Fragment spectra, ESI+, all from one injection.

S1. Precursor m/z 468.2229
#1 picco 109.065: 26.6 <C7H9O+>
#2 picco 309.149: 28.3 <C20H21O3+>
#3 picco 327.160: 33.5 <C20H23O4+>
#4 picco 341.139: 29.8 <C20H21O5+>
#5 picco 341.175: 27.4 <C21H25O4+>
#6 picco 355.154: 42.6 <C21H23O5+>
#7 picco 369.170: 41.9 <C22H25O5+>
#8 picco 373.166: 34.6
#9 picco 387.134: 28.3
#10 picco 387.184: 56.5
#11 picco 397.161: 26.3
#12 picco 401.166: 27.9
#13 picco 405.200: 29.8 <C18H31NO9+•>
#14 picco 415.175: 74.3 <C23H27O7+>
#15 picco 433.143: 38.3
#16 picco 433.191: 100.0
#17 picco 451.155: 30.9
#18 picco 451.209: 45.5
Annotation: Composition C23H34NO9+; not identified further. (p = 0.99). Elutes at 359 s.

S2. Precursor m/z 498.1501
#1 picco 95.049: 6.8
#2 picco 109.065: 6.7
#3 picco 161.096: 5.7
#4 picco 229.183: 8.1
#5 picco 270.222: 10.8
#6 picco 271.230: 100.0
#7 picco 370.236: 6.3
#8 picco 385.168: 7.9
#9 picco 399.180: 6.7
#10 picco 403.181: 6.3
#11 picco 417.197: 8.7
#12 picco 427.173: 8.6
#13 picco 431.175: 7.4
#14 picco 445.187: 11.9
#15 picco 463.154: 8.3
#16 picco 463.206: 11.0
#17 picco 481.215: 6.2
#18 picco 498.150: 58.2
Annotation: By mass alone: 109.065 C7H9O+, 95.049 C6H7O+. Elutes at 359 s.

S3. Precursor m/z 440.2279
#1 picco 299.128: 41.1
#2 picco 327.122: 40.4 <C19H19O5+>
#3 picco 327.160: 39.9 <C20H23O4+>
#4 picco 331.154: 34.6 <C19H23O5+>
#5 picco 341.175: 46.0 <C21H25O4+>
#6 picco 345.133: 41.3 <C19H21O6+>
#7 picco 345.170: 34.7 <C20H25O5+>
#8 picco 359.148: 68.7 <C20H23O6+>
#9 picco 359.186: 53.5 <C21H27O5+>
#10 picco 373.128: 40.1
#11 picco 377.159: 46.4 <C20H25O7+>
#12 picco 387.142: 50.7
#13 picco 387.181: 73.7 <C22H27O6+>
#14 picco 391.136: 43.9
#15 picco 405.153: 100.0
#16 picco 405.193: 91.6
#17 picco 423.158: 66.3
#18 picco 423.205: 37.5
Annotation: Composition C22H34NO8+; not identified further. (p = 0.99). Elutes at 360 s.

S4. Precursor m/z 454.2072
#1 picco 295.133: 24.5 <C19H19O3+>
#2 picco 299.128: 24.5
#3 picco 313.144: 32.4 <C19H21O4+>
#4 picco 327.159: 30.2 <C20H23O4+>
#5 picco 341.138: 33.5 <C20H21O5+>
#6 picco 355.154: 26.9 <C21H23O5+>
#7 picco 355.191: 22.2
#8 picco 359.149: 36.9 <C20H23O6+>
#9 picco 373.165: 51.5 <C21H25O6+>
#10 picco 373.202: 23.4
#11 picco 387.143: 27.2 <C21H23O7+>
#12 picco 391.177: 37.9
#13 picco 401.158: 48.6
#14 picco 401.198: 33.6
#15 picco 405.155: 32.2 <C21H25O8+>
#16 picco 419.167: 100.0
#17 picco 419.209: 25.8
#18 picco 437.181: 56.2 <C22H29O9+>
Annotation: C22H32NO9+; most likely C22H28O9 as [M+NH4]+. No structure assigned. Likely class: Prenol lipids. (p = 0.91). Elutes at 364 s.

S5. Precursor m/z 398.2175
#1 picco 257.117: 28.2
#2 picco 289.143: 29.1 <C17H21O4+>
#3 picco 299.164: 35.4 <C19H23O3+>
#4 picco 303.123: 46.0 <C17H19O5+>
#5 picco 303.159: 29.5 <C18H23O4+>
#6 picco 317.138: 49.4 <C18H21O5+>
#7 picco 317.175: 51.8 <C19H25O4+>
#8 picco 327.159: 28.6 <C20H23O4+>
#9 picco 331.117: 33.2
#10 picco 335.149: 59.1 <C18H23O6+>
#11 picco 345.132: 39.2
#12 picco 345.170: 63.3 <C20H25O5+>
#13 picco 349.128: 42.3
#14 picco 363.143: 100.0
#15 picco 363.181: 81.9 <C20H27O6+>
#16 picco 381.154: 69.0
#17 picco 381.192: 38.4 <C20H29O7+>
#18 picco 398.222: 28.1 <C20H32NO7+ precursor>
Annotation: C20H32NO7+; most likely C20H28O7 as [M+NH4]+. No structure assigned. (p = 0.99). Elutes at 365 s.

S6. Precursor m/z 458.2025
#1 picco 109.065: 43.9 <C7H9O+>
#2 picco 285.112: 45.6
#3 picco 303.123: 47.4
#4 picco 317.139: 50.0 <C18H21O5+>
#5 picco 331.117: 44.5
#6 picco 331.154: 37.7 <C19H23O5+>
#7 picco 345.133: 64.6 <C19H21O6+>
#8 picco 359.149: 42.3 <C20H23O6+>
#9 picco 363.144: 71.6 <C19H23O7+>
#10 picco 373.125: 40.7
#11 picco 377.159: 60.8 <C20H25O7+>
#12 picco 391.138: 60.1 <C20H23O8+>
#13 picco 391.178: 37.1
#14 picco 395.171: 47.5 <C20H27O8+>
#15 picco 405.146: 62.4
#16 picco 405.201: 50.2
#17 picco 409.147: 57.3
#18 picco 423.159: 100.0
Annotation: C21H32NO10+; most likely C21H28O10 as [M+NH4]+. No structure assigned. (p = 0.96). Elutes at 368 s.

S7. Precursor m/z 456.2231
#1 picco 301.144: 27.1
#2 picco 315.123: 27.1
#3 picco 329.138: 28.8 <C19H21O5+>
#4 picco 343.154: 43.1 <C20H23O5+>
#5 picco 357.170: 38.3 <C21H25O5+>
#6 picco 361.127: 33.0
#7 picco 361.165: 33.8 <C20H25O6+>
#8 picco 371.150: 26.7 <C21H23O6+>
#9 picco 375.143: 28.3
#10 picco 375.181: 43.0 <C21H27O6+>
#11 picco 389.164: 32.7
#12 picco 393.149: 31.0
#13 picco 403.176: 72.9 <C22H27O7+>
#14 picco 407.180: 27.9
#15 picco 421.144: 35.5
#16 picco 421.192: 100.0
#17 picco 438.159: 28.8
#18 picco 439.209: 32.7
Annotation: Composition C22H34NO9+; not identified further. (p = 1.00). Elutes at 368 s.

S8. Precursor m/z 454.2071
#1 picco 95.086: 45.6 <C7H11+>
#2 picco 97.065: 34.7 <C6H9O+>
#3 picco 123.080: 37.6 <C8H11O+>
#4 picco 313.144: 29.0 <C19H21O4+>
#5 picco 327.159: 33.8 <C20H23O4+>
#6 picco 331.154: 31.0 <C19H23O5+>
#7 picco 341.138: 35.5 <C20H21O5+>
#8 picco 355.153: 30.2 <C21H23O5+>
#9 picco 359.149: 39.6 <C20H23O6+>
#10 picco 373.165: 60.6 <C21H25O6+>
#11 picco 387.144: 39.9 <C21H23O7+>
#12 picco 391.176: 44.0 <C21H27O7+>
#13 picco 401.159: 56.1
#14 picco 401.198: 41.0
#15 picco 405.154: 32.2 <C21H25O8+>
#16 picco 419.166: 100.0
#17 picco 419.211: 34.5
#18 picco 437.178: 64.0
Annotation: C22H32NO9+; most likely C22H28O9 as [M+NH4]+. No structure assigned. Likely class: Prenol lipids. (p = 0.88). Elutes at 369 s.

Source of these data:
Source given for the study: Ocean Environmental Samples
MS platform: Q Exactive
Method: Q Exactive LC-MS
Data set: 220420 PlumesBlooms EnvMetabOrbi
Accession: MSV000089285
